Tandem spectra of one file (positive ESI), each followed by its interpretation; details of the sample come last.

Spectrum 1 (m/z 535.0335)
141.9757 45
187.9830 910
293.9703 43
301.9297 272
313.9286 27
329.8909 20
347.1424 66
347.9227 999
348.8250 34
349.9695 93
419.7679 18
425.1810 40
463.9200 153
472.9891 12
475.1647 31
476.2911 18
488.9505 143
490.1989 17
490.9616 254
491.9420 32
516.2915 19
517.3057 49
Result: Reads as inorganic or metal-containing ion. Confidence 0.65. Retention 3.1 min.

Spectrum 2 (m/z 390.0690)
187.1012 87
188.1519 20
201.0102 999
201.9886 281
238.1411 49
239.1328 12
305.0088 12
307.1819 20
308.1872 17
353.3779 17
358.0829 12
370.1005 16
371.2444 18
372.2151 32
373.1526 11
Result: Tentatively Pantoprazole sulfide, COc1ccnc(CSc2nc3ccc(OC(F)F)cc3[nH]2)c1OC (C16H15F2N3O3S, [M+Na]+). This ion alone may not settle the call. Confidence 0.66. Retention 2.8 min.
Peak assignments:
- m/z 201.9886 C6H2F2N3OS+

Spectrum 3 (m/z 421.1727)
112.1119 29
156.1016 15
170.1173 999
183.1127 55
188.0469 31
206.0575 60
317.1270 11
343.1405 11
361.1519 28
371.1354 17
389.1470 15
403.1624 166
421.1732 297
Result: Ranked ion formulas (unconfirmed): C22H26N2NaO5+, score 0.13. Losses from the precursor: H2O to 403.1624. Low-mass fragments fit 170.1173 C9H16NO2+. Retention 3.3 min.

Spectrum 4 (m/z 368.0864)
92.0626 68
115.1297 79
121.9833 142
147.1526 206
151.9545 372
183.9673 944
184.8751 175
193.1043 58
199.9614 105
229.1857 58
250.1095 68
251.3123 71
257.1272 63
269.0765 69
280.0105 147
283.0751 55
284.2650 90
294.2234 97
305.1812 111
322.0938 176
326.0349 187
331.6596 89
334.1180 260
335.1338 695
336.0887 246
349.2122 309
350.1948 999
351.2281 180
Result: Composition C16H16F2N3O3S+; not identified further. This scan alone may not settle the call. Retention 3.8 min.

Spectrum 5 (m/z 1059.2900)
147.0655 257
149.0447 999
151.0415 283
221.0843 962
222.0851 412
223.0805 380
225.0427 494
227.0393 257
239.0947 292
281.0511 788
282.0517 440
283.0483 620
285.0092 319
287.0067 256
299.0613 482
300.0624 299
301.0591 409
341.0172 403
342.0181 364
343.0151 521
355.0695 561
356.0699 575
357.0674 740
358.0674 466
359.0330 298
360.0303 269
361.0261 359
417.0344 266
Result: Low-mass fragments fit 149.0447 C5H9O5+, 147.0655 C6H11O4+. Retention 25.0 min.

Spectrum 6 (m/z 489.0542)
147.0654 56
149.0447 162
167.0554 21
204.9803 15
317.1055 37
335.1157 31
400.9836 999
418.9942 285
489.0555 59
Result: Low-mass fragments fit 149.0447 C5H9O5+, 147.0654 C6H11O4+. Retention 11.6 min.

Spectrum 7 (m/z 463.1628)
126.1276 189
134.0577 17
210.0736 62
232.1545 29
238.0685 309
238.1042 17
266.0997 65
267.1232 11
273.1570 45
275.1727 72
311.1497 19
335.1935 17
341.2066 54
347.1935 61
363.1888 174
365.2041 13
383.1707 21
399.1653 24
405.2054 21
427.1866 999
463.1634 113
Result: Losses from the precursor: HCl to 427.1866. Low-mass fragments fit 126.1276 C8H16N+. Retention 3.3 min.

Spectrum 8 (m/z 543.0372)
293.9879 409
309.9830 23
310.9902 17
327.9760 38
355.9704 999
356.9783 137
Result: Reads as inorganic or metal-containing ion. Confidence 0.80. Retention 2.9 min.

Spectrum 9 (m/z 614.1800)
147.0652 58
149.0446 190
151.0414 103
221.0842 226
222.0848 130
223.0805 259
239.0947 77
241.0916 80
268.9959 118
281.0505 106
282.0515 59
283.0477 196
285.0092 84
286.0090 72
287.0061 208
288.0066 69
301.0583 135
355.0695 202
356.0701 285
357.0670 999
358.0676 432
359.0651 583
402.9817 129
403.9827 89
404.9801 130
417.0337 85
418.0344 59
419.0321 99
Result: Low-mass fragments fit 149.0446 C5H9O5+, 147.0652 C6H11O4+. Retention 20.2 min.

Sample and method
Organism or sample type: Homo sapiens
MS platform: LTQ Velos ETD
Sample: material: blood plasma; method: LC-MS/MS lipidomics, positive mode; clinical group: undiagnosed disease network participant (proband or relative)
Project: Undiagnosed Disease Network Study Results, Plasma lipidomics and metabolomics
